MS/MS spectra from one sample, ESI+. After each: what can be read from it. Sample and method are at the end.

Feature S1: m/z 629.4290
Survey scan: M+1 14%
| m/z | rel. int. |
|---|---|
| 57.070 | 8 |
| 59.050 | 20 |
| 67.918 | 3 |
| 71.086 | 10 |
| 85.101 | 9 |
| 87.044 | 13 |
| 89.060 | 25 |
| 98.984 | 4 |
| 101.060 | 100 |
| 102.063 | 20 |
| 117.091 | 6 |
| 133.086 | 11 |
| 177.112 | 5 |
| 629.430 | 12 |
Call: Low-mass fragments fit 133.086 C6H13O3+, 117.091 C6H13O2+, 101.060 C5H9O2+, 89.060 C4H9O2+, 87.044 C4H7O2+, 85.101 C6H13+, 71.086 C5H11+, 59.050 C3H7O+, 57.070 C4H9+. Commonly read as 89.060 (polyethylene glycol unit), though other structures fit. No confident formula. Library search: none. It comes off at 13.7 min. CE 30.

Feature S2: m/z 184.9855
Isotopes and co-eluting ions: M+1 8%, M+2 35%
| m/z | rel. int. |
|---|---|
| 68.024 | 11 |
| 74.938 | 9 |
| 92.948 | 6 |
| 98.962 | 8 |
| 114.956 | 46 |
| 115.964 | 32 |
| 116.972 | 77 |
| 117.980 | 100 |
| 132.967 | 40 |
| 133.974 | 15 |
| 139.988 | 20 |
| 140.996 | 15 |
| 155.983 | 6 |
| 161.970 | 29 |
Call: Likely inorganic or metal-containing ion. It comes off at 13.7 min. CE 30.

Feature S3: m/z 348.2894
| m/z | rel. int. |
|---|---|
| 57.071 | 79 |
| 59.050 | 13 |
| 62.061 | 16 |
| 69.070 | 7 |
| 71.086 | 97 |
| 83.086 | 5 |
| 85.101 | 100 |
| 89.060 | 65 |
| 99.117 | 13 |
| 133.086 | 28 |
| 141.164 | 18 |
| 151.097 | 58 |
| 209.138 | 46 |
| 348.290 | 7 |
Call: Low-mass fragments fit 141.164 C10H21+, 133.086 C6H13O3+, 99.117 C7H15+, 89.060 C4H9O2+, 85.101 C6H13+, 71.086 C5H11+, 69.070 C5H9+, 62.061 C2H8NO+, 59.050 C3H7O+, 57.071 C4H9+. Commonly read as 133.086 (polyethylene glycol unit), 89.060 (polyethylene glycol unit), though other structures fit. No confident formula. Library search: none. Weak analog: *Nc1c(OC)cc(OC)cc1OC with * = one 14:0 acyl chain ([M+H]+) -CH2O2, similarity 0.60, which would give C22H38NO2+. It comes off at 14.0 min. CE 30.

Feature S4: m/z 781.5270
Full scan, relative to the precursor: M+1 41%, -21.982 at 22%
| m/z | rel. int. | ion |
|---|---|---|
| 57.034 | 8 | C3H5O+ |
| 59.050 | 58 | C3H7O+ |
| 73.029 | 10 | C3H5O2+ |
| 87.044 | 19 | C4H7O2+ |
| 89.060 | 27 | C4H9O2+ |
| 110.036 | 11 | C6H6O2+• |
| 115.075 | 5 | C6H11O2+ |
| 117.091 | 16 | C6H13O2+ |
| 133.086 | 12 | C6H13O3+ |
| 149.024 | 5 | C8H5O3+ |
| 177.112 | 6 | C8H17O4+ |
| 193.050 | 8 | C10H9O4+ |
| 206.058 | 7 | C11H10O4+• |
| 781.528 | 100 | C38H78NaO14+ precursor |
Call: C38H78NaO14+; most likely C38H78O14 as [M+Na]+. No structure assigned. Class: Organooxygen compounds. This ion alone may not settle the call. It comes off at 14.1 min. CE 30.

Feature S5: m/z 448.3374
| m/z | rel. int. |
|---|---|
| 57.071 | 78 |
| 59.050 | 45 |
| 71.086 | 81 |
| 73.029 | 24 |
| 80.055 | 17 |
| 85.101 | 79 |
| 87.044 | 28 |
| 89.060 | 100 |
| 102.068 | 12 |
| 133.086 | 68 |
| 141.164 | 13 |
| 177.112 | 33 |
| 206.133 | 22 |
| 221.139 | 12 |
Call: Low-mass fragments fit 141.164 C10H21+, 133.086 C6H13O3+, 89.060 C4H9O2+, 87.044 C4H7O2+, 85.101 C6H13+, 73.029 C3H5O2+, 71.086 C5H11+, 59.050 C3H7O+, 57.071 C4H9+. Commonly read as 133.086 (polyethylene glycol unit), 89.060 (polyethylene glycol unit), though other structures fit. No confident formula. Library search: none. It comes off at 14.2 min. CE 30.

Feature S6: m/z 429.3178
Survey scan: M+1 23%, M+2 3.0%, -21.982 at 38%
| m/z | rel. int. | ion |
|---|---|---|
| 67.902 | 1 |  |
| 71.086 | 1 | C5H11+ |
| 165.091 | 1 | C10H13O2+ |
| 429.318 | 100 | C22H46NaO6+ precursor |
Call: C22H46NaO6+; most likely C22H46O6 as [M+Na]+. No structure assigned. Class: Organooxygen compounds. This ion alone may not settle the call. It comes off at 14.3 min. CE 30.

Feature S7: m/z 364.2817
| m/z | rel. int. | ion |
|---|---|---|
| 57.071 | 48 | C4H9+ |
| 58.074 | 14 |  |
| 59.050 | 27 | C3H7O+ |
| 71.086 | 55 | C5H11+ |
| 72.089 | 21 |  |
| 85.101 | 54 | C6H13+ |
| 86.105 | 22 |  |
| 89.060 | 59 |  |
| 90.063 | 14 |  |
| 141.164 | 8 | C10H21+ |
| 147.101 | 15 | C7H15O3+ |
| 223.154 | 14 |  |
| 224.158 | 14 |  |
| 364.281 | 100 | C20H39NNaO3+ precursor |
Call: Tentatively GABA-C16:0, CCCCCCCCCCCCCCCC(=O)NCCCC(=O)O or a related isomer (C20H39NO3, [M+Na]+). Class: Fatty Acyls. This ion alone may not settle the call. The spectrum may be mixed. It comes off at 14.3 min. CE 30.

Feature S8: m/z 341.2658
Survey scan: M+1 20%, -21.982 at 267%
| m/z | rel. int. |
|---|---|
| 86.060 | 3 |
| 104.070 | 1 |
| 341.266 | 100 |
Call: Composition C18H38NaO4+; not identified further. This ion alone may not settle the call. It comes off at 14.4 min. CE 30.

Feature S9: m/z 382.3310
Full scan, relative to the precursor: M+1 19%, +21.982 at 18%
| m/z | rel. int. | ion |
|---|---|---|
| 68.015 | 4 |  |
| 100.076 | 100 | C5H10NO+ |
| 101.060 | 4 | C5H9O2+ |
| 118.086 | 7 | C5H12NO2+ |
| 382.331 | 11 | C23H44NO3+ precursor |
Call: A weak lead: FA 18:1 amide of valine, C23H43NO3, [M+H]+. It comes off at 14.6 min. CE 30.

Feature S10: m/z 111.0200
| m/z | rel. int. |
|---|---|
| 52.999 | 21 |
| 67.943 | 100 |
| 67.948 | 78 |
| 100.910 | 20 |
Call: Likely inorganic or metal-containing ion. It comes off at 14.6 min. CE 30.

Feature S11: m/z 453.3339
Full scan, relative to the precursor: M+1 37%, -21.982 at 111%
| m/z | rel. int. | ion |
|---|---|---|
| 57.070 | 4 | C4H9+ |
| 83.067 | 3 |  |
| 85.101 | 3 |  |
| 87.044 | 3 |  |
| 92.127 | 3 |  |
| 101.059 | 3 |  |
| 119.036 | 3 |  |
| 133.086 | 4 |  |
| 187.036 | 100 | C9H8NaO3+ |
| 188.040 | 5 |  |
| 453.334 | 75 | C28H46NaO3+ precursor |
Call: C28H46NaO3+; most likely C28H46O3 as [M+Na]+. No structure assigned. This ion alone may not settle the call. It comes off at 15.0 min. CE 30.

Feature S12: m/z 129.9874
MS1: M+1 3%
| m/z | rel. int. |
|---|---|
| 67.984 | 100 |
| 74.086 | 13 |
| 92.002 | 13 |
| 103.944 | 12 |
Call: Likely inorganic or metal-containing ion. It comes off at 15.0 min. CE 30.

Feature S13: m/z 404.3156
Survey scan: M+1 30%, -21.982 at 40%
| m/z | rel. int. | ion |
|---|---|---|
| 57.070 | 6 | C4H9+ |
| 79.970 | 5 |  |
| 85.101 | 8 | C6H13+ |
| 120.081 | 100 | C8H10N+ |
| 166.086 | 86 | C9H12NO2+ |
| 326.712 | 7 |  |
| 366.392 | 6 |  |
Call: Likely Phe-C16:0, CCCCCCCCCCCCCCCC(=O)NC(Cc1ccccc1)C(=O)O or a close isomer (C25H41NO3, [M+H]+). Class: Carboxylic acids and derivatives. It comes off at 15.0 min. CE 30.
Ranked candidates for C25H41NO3 [M+H]+: 0.83 Phe-C16:0, CCCCCCCCCCCCCCCC(=O)NC(Cc1ccccc1)C(=O)O; 0.17 none of these

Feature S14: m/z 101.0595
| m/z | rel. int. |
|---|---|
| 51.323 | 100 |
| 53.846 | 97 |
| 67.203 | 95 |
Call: Ion formula probably C5H9O2+. May be an in-source fragment. Much of the strong signal is not assigned to this ion. The spectrum may be mixed. It comes off at 18.7 min. CE 30.

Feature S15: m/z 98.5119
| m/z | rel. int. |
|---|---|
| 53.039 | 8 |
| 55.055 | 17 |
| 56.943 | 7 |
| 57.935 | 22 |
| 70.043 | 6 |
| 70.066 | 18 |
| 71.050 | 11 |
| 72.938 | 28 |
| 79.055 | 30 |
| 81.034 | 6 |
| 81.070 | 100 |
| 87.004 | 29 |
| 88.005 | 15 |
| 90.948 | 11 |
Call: No confident formula. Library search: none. It comes off at 19.4 min. CE 30.

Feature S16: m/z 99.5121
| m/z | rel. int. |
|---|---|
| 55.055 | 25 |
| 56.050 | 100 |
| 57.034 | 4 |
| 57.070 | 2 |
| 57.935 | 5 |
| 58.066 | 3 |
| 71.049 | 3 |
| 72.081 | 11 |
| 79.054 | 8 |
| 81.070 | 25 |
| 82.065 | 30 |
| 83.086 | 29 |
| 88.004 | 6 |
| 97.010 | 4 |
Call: No confident formula. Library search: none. The spectrum may be mixed. It comes off at 19.4 min. CE 30.

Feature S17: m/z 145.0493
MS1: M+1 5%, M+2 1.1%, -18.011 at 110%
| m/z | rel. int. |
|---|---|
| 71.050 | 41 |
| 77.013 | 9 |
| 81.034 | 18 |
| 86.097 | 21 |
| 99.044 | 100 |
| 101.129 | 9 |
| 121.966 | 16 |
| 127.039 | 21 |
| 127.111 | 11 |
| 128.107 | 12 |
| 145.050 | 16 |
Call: Precursor loses H2O to 127.039, CH2O2 to 99.044, CH2O2 + H2O to 81.034, C2H2O3 to 71.050. Low-mass fragments fit 127.039 C6H7O3+, 99.044 C5H7O2+, 81.034 C5H5O+, 71.050 C4H7O+. No confident formula. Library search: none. It comes off at 19.5 min. CE 30.

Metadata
MS platform: Thermo Scientific Q Exactive Plus
